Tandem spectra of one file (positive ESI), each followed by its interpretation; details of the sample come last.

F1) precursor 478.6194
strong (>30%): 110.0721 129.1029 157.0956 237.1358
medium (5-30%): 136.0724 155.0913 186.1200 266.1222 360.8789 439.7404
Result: Not annotated. Eluted at 224 s.

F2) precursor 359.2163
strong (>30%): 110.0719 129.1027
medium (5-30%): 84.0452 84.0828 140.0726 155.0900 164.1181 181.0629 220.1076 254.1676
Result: Low-mass fragments fit 164.1181 C9H14N3+, 84.0452 C4H6NO+. Eluted at 225 s.

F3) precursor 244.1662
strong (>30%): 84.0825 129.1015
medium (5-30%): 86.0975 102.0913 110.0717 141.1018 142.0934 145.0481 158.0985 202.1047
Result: Unassigned. Eluted at 230 s.

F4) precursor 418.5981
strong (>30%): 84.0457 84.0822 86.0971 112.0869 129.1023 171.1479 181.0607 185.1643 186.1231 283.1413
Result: Low-mass fragments fit 112.0869 C5H10N3+, 86.0971 C5H12N+. Possible markers: 86.0971 (leucine or isoleucine immonium). Eluted at 231 s.

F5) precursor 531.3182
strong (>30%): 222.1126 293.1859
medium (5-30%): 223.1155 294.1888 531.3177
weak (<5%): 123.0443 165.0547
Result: Likely Kukoamine A, O=C(CCc1ccc(O)c(O)c1)NCCCNCCCCNCCCNC(=O)CCc1ccc(O)c(O)c1 (C28H42N4O6, [M+H]+). Class: Phenols. Eluted at 236 s.
Possible structures for C28H42N4O6 [M+H]+ (probability): Kukoamine A, O=C(CCc1ccc(O)c(O)c1)NCCCNCCCCNCCCNC(=O)CCc1ccc(O)c(O)c1, p=0.80; Kukoamine B, NCCCN(CCCCNCCCNC(=O)CCc1ccc(O)c(O)c1)C(=O)CCc1ccc(O)c(O)c1, p=0.14; something else, p=0.06
Fragment ions: 165.0547 = C9H9O3+; 222.1126 = C12H16NO3+; 293.1859 = C16H25N2O3+; 531.3177 = C28H43N4O6+ (precursor)

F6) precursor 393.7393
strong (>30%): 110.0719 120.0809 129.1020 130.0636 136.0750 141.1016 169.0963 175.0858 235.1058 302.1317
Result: Not annotated. Eluted at 256 s.

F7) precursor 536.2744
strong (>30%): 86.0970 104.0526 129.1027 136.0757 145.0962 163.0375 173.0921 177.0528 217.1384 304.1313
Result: Low-mass fragments fit 173.0921 C7H13N2O3+, 145.0962 C6H13N2O2+, 136.0757 C8H10NO+, 86.0970 C5H12N+. Possible markers: 136.0757 (tyrosine immonium), 86.0970 (leucine or isoleucine immonium). Eluted at 257 s.

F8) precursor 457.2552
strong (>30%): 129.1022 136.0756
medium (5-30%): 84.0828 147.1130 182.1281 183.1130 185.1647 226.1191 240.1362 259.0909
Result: Low-mass fragments fit 147.1130 C6H15N2O2+. Eluted at 266 s.

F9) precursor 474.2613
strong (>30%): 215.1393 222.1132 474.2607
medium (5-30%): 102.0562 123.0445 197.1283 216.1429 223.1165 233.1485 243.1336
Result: [M+H]+ of C25H35N3O6; probably Di-dihydrocaffeoyl spermidine, O=C(CCc1ccc(O)c(O)c1)NCCCCNCCCNC(=O)CCc1ccc(O)c(O)c1 or a near isomer. Class: Phenols. Eluted at 267 s.
Possible structures for C25H35N3O6 [M+H]+ (probability): Di-dihydrocaffeoyl spermidine, O=C(CCc1ccc(O)c(O)c1)NCCCCNCCCNC(=O)CCc1ccc(O)c(O)c1, p=0.45; NCCCCN(CCCNC(=O)CCc1ccc(O)c(O)c1)C(=O)CCc1ccc(O)c(O)c1, p=0.09; NCCCN(CCCCNC(=O)CCc1ccc(O)c(O)c1)C(=O)CCc1ccc(O)c(O)c1, p=0.07; NCCCNCCCCN(C(=O)CCc1ccc(O)c(O)c1)C(=O)CCc1ccc(O)c(O)c1, p=0.03; something else, p=0.36
Fragment ions: 123.0445 = C7H7O2+; 197.1283 = C10H17N2O2+; 215.1393 = C10H19N2O3+; 222.1132 = C12H16NO3+; 233.1485 = C10H21N2O4+; 243.1336 = C11H19N2O4+; 474.2607 = C25H36N3O6+ (precursor)

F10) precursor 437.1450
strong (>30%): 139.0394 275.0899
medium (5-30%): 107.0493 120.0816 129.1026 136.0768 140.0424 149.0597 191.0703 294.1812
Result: Low-mass fragments fit 139.0394 C7H7O3+, 107.0493 C7H7O+. Eluted at 268 s.

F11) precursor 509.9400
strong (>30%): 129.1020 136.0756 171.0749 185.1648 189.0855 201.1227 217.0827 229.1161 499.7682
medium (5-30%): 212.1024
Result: No annotation. Eluted at 275 s.

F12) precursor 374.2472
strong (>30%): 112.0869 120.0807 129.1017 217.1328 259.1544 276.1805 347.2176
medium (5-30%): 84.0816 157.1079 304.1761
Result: Low-mass fragments fit 157.1079 C6H13N4O+, 84.0816 C5H10N+. Possible markers: 84.0816 (lysine or pipecolate immonium). Eluted at 278 s.

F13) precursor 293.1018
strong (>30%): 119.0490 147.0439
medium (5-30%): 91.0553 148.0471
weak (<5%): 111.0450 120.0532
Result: Composition C15H17O6+; not identified further. Class: Cinnamic acids and derivatives. This scan alone may not settle the call. Eluted at 278 s.
Possible structures (probability): O=C(C=Cc1ccc(O)cc1)OC1COC2C(O)COC12 as [M+H]+, p=0.12; CC1OC(O)C(OC(=O)C=Cc2ccc(O)cc2)C(O)C1O as [M+H-H2O]+ (in silico), p=0.06; something else, p=0.82
Fragment ions: 119.0490 = C8H7O+; 147.0439 = C9H7O2+

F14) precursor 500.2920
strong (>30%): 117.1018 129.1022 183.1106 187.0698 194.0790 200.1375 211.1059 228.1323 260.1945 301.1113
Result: Low-mass fragments fit 117.1018 C5H13N2O+. Eluted at 286 s.

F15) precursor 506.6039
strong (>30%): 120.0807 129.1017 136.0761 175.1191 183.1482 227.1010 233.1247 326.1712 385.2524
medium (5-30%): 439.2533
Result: Low-mass fragments fit 136.0761 C8H10NO+. Possible markers: 136.0761 (tyrosine immonium). Eluted at 293 s.

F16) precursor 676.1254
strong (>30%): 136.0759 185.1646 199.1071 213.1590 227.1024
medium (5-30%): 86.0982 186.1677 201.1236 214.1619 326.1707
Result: Low-mass fragments fit 136.0759 C8H10NO+. Possible markers: 136.0759 (tyrosine immonium). Eluted at 338 s.

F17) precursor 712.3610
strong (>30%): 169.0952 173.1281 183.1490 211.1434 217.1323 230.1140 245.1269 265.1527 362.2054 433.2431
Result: No annotation. Eluted at 342 s.

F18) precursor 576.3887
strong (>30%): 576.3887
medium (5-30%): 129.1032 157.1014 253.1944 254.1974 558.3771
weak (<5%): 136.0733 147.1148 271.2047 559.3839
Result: Likely formula C33H53NO7 ([M+H]+, ion C33H54NO7+). Eluted at 343 s.

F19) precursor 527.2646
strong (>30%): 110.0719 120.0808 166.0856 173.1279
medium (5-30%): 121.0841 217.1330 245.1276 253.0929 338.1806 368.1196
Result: No annotation. Eluted at 355 s.

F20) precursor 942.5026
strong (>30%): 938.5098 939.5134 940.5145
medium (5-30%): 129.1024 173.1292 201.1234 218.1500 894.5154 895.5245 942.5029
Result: Best ion formula, uncertain: C47H76NO18+. Another ion of the same compound would help confirm this. Much of the strong signal is not assigned to this ion. Eluted at 359 s.

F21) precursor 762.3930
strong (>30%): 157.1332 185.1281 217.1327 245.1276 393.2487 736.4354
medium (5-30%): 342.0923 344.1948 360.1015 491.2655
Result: Not annotated. Eluted at 367 s.

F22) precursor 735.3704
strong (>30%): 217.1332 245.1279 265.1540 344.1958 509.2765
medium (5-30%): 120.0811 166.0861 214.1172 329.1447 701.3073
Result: Not annotated. Eluted at 368 s.

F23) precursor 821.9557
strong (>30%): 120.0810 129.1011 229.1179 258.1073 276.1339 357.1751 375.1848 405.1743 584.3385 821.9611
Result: Not annotated. Eluted at 378 s.

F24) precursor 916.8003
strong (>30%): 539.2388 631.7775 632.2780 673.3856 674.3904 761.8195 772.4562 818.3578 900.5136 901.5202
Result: Unknown. Eluted at 379 s.

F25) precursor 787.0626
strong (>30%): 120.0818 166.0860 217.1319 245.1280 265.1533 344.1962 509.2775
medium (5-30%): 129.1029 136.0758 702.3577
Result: Low-mass fragments fit 136.0758 C8H10NO+. Possible markers: 136.0758 (tyrosine immonium). Eluted at 381 s.

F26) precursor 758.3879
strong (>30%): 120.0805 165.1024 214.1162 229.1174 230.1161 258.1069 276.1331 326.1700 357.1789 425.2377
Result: Low-mass fragments fit 165.1024 C9H13N2O+. Eluted at 394 s.

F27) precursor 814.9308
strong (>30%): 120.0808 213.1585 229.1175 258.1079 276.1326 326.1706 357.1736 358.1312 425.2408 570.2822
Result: No confident match or formula. Eluted at 396 s.

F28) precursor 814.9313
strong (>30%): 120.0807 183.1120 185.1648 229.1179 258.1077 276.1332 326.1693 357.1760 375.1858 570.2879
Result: No confident match or formula. Eluted at 398 s.

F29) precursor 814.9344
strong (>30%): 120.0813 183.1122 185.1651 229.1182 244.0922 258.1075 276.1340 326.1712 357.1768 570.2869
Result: No annotation. Eluted at 400 s.

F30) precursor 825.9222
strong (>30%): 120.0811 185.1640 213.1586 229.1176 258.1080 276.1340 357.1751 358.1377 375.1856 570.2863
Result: Not annotated. Eluted at 400 s.

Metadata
Sample origin: Solanum tuberosum
Mass spectrometer: maXis Impact
Sample: flesh color: Red; method: C18 reversed-phase, positive polarity, maXis Impact; strain: All Red; treatment: Baked; material: potato tuber
Dataset: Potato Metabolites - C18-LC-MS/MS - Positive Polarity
Keywords: Potato metabolites
Accession: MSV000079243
